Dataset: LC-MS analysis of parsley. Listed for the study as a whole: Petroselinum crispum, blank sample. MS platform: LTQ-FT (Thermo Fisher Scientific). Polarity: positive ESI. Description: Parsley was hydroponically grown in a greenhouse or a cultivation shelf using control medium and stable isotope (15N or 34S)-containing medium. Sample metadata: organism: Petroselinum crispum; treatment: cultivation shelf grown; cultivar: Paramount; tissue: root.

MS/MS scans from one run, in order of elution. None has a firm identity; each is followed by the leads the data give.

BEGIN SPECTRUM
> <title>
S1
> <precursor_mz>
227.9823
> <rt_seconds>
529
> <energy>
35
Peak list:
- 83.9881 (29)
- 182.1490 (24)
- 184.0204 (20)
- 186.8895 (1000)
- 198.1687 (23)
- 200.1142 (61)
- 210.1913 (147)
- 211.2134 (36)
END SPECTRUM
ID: Likely inorganic or metal-containing ion. This scan alone may not settle the call.

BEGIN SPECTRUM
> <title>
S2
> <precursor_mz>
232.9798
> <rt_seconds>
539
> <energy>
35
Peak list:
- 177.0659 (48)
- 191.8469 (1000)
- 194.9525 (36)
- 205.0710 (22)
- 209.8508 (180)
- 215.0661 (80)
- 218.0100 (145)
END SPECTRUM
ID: Likely inorganic or metal-containing ion. This scan alone may not settle the call.

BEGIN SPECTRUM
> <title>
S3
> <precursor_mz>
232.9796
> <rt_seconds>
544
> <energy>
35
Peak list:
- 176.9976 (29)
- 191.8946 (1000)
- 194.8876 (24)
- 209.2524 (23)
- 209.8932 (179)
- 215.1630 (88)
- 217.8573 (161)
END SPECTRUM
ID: Likely inorganic or metal-containing ion. This scan alone may not settle the call. The spectrum may be mixed.

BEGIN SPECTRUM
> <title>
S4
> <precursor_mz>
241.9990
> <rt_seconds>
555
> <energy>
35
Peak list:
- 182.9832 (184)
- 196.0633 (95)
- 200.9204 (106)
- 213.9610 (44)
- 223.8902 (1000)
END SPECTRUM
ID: Likely inorganic or metal-containing ion. The spectrum may be mixed.

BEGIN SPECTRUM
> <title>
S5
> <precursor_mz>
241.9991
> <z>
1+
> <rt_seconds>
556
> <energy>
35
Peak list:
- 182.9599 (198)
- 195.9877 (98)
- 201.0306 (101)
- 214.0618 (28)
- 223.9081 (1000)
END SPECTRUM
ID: Likely inorganic or metal-containing ion.

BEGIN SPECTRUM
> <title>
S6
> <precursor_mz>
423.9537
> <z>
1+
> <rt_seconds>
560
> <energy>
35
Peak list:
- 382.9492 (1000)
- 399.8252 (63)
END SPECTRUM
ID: Likely inorganic or metal-containing ion. This scan alone may not settle the call.

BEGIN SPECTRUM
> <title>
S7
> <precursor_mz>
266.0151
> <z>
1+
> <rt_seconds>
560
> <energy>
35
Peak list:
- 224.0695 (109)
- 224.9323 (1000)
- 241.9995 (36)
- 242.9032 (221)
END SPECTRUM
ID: Likely inorganic or metal-containing ion.

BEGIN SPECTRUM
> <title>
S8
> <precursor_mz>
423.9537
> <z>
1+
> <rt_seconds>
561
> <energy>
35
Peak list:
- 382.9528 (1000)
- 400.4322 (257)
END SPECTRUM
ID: Likely inorganic or metal-containing ion.

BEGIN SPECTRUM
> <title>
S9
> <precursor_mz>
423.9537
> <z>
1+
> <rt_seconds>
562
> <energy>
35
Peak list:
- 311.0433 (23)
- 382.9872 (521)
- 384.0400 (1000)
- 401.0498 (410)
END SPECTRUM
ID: Likely inorganic or metal-containing ion. This scan alone may not settle the call.

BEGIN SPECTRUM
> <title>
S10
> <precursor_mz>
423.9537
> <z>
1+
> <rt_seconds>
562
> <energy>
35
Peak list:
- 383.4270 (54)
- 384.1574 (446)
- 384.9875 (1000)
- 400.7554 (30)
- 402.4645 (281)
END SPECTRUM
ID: Likely inorganic or metal-containing ion. This scan alone may not settle the call.

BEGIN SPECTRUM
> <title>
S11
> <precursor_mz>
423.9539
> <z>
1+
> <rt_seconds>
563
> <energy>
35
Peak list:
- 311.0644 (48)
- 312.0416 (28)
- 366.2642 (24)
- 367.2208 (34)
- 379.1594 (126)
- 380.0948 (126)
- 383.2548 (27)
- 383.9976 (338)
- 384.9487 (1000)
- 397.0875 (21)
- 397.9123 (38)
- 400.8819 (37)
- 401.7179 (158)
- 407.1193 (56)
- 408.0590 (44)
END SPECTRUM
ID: Likely inorganic or metal-containing ion. This scan alone may not settle the call.

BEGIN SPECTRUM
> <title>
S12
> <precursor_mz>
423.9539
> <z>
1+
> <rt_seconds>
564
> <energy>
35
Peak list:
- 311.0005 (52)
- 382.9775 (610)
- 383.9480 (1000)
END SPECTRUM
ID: Likely inorganic or metal-containing ion.

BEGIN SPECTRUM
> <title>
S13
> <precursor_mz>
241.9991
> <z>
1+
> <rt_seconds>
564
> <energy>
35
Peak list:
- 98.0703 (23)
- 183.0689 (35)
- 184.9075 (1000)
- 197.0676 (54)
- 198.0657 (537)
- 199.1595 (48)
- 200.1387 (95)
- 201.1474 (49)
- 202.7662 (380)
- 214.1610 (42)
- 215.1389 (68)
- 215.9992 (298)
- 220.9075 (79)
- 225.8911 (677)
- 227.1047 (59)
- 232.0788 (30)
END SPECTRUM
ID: Likely inorganic or metal-containing ion. This scan alone may not settle the call.

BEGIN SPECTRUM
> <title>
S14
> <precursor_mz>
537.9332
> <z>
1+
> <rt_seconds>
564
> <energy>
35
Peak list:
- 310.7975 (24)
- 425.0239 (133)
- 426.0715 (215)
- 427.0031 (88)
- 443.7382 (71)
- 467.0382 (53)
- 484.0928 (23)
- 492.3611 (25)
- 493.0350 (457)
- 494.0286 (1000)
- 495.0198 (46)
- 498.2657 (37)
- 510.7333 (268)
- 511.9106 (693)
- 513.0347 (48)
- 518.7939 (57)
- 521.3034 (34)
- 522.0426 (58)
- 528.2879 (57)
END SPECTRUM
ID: Likely inorganic or metal-containing ion. This scan alone may not settle the call.

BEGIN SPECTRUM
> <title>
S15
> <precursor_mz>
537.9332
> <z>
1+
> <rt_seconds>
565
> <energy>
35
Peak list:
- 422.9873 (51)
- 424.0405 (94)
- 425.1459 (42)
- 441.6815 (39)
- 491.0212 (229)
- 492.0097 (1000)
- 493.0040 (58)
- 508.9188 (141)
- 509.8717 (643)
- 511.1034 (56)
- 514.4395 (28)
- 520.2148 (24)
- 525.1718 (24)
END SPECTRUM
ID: Likely inorganic or metal-containing ion. This scan alone may not settle the call.

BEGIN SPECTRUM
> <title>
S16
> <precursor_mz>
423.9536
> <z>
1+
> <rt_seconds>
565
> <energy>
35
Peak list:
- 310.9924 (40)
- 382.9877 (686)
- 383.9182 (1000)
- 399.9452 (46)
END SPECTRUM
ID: Likely inorganic or metal-containing ion.

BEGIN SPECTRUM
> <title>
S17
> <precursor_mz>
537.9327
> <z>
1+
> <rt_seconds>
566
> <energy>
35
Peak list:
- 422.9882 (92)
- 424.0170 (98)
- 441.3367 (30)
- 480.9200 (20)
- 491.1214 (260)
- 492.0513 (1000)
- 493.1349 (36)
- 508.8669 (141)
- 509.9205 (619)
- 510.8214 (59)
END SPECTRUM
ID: Likely inorganic or metal-containing ion. This scan alone may not settle the call.

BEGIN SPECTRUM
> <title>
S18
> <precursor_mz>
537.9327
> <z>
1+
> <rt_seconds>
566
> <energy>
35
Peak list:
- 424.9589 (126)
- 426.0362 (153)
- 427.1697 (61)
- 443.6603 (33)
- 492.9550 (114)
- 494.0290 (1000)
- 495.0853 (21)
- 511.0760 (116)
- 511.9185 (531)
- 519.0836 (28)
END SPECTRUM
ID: Likely inorganic or metal-containing ion. This scan alone may not settle the call.

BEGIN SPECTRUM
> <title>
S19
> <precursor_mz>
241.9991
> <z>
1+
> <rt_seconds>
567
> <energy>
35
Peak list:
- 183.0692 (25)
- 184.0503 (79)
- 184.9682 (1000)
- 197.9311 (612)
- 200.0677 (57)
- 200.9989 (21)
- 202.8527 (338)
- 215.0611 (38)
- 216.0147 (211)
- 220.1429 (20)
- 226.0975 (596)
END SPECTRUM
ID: Likely inorganic or metal-containing ion. This scan alone may not settle the call.

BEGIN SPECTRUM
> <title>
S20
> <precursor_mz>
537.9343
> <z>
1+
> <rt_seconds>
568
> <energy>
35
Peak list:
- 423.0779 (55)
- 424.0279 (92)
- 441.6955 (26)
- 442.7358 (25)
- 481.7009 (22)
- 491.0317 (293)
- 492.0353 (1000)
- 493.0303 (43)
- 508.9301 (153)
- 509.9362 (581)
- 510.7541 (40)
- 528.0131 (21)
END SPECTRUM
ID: Likely inorganic or metal-containing ion. This scan alone may not settle the call.

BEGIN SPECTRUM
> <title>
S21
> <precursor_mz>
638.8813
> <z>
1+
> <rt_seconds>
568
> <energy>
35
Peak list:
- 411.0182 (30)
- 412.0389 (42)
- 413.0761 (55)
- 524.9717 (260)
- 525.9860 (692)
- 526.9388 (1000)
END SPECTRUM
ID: Likely inorganic or metal-containing ion.

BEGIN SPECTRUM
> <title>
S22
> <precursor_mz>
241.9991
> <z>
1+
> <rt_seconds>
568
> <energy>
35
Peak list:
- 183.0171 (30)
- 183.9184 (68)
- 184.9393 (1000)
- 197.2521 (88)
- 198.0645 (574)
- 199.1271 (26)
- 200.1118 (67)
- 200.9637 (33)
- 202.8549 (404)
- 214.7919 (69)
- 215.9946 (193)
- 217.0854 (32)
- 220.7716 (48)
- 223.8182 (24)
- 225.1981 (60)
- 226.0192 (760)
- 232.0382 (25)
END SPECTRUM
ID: Likely inorganic or metal-containing ion. This scan alone may not settle the call.
